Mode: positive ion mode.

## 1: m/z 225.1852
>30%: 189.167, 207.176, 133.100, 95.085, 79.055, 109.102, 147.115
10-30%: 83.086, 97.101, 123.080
Composition C14H25O2+; not identified further. This scan alone may not settle the call. Observed at 463 s.

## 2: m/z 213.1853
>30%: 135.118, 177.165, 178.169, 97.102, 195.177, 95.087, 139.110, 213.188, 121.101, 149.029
Composition C13H25O2+; not identified further. Observed at 469 s.

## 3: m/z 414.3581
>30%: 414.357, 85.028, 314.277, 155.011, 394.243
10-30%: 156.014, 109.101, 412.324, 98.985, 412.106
Composition C24H48NO4+; not identified further. Some main peaks are unassigned, so the spectrum may be mixed. Observed at 482 s.

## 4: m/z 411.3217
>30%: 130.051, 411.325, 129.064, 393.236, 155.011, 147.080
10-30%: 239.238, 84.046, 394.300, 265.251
Fragments with one fitting formula: 130.051 C5H8NO3+. Observed at 491 s.

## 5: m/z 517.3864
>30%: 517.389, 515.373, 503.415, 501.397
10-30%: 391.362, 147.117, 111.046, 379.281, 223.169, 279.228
Fragments with one fitting formula: 147.117 C11H15+. Observed at 609 s.

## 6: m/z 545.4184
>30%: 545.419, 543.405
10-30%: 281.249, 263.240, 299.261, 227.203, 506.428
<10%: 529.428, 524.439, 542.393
Best ion formula, uncertain: C32H58NaO5+. This ion alone may not settle the call. Observed at 648 s.

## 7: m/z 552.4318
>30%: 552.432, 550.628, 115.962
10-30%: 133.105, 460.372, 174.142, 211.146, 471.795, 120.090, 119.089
Not annotated. Observed at 809 s.

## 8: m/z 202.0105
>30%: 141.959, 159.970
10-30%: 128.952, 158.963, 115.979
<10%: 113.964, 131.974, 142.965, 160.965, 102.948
Likely inorganic or metal-containing ion. Observed at 899 s.

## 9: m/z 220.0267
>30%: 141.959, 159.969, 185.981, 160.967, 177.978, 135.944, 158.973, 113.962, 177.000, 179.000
Likely inorganic or metal-containing ion. Observed at 899 s.

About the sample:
Organism or sample type: Homo sapiens
Acquired on: maXis 4G
Preparation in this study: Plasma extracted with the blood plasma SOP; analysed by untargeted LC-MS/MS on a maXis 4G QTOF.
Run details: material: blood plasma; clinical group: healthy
Title: Nobel twin study blood plasma
Repository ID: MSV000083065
